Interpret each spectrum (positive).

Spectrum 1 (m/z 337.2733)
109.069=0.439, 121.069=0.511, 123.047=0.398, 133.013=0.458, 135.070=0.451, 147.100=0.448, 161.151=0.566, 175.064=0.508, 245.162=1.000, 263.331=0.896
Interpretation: Best ion formula, uncertain: C21H37O3+. A better scan would help confirm this. Some main peaks are unassigned, so the spectrum may be mixed. It comes off at 84.5 min. Energy setting: 35.

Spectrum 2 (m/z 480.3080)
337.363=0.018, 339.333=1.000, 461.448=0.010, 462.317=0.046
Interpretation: Best ion formula, uncertain: C23H47NO7P+. A better scan would help confirm this. It comes off at 84.6 min. Energy setting: 35.

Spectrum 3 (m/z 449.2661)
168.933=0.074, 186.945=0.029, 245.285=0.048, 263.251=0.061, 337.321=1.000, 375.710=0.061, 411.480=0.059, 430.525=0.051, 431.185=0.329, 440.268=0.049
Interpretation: Best ion formula, uncertain: C22H42O7P+. A better scan would help confirm this. Some main peaks are unassigned, so the spectrum may be mixed. It comes off at 84.7 min. Energy setting: 35.

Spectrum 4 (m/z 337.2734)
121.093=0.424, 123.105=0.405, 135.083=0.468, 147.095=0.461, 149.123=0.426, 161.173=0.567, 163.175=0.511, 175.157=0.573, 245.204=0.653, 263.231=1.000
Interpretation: Best ion formula, uncertain: C21H37O3+. A better scan would help confirm this. Some main peaks are unassigned, so the spectrum may be mixed. It comes off at 84.9 min. Energy setting: 35.

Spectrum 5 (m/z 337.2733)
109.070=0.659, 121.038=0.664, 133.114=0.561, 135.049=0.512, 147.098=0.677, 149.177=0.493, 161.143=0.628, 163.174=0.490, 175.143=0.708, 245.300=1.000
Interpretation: Composition C21H37O3+; not identified further. A better scan would help confirm this. Some main peaks are unassigned, so the spectrum may be mixed. It comes off at 85.5 min. Energy setting: 35.

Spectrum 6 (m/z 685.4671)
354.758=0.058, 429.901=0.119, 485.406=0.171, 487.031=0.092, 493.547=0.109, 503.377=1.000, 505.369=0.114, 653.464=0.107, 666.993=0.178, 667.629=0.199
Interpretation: Best ion formula, uncertain: C41H65O8+. A better scan would help confirm this. It comes off at 85.5 min. Energy setting: 35.

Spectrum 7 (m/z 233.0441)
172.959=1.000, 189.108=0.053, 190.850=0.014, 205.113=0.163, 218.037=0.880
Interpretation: Reads as inorganic or metal-containing ion. A better scan would help confirm this. It comes off at 86.1 min. Energy setting: 35.

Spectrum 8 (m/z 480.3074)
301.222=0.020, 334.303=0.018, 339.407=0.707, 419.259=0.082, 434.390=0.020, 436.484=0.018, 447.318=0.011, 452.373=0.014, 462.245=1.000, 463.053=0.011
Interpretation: Composition C23H47NO7P+; not identified further. A better scan would help confirm this. Some main peaks are unassigned, so the spectrum may be mixed. It comes off at 86.1 min. Energy setting: 35.

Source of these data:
Listed for the study as a whole: Petroselinum crispum, blank sample
MS platform: LTQ-FT (Thermo Fisher Scientific)
Run details: organism: Petroselinum crispum; treatment: cultivation shelf grown, 34S labeled; cultivar: Paramount; tissue: root
Dataset: LC-MS analysis of parsley
Accession: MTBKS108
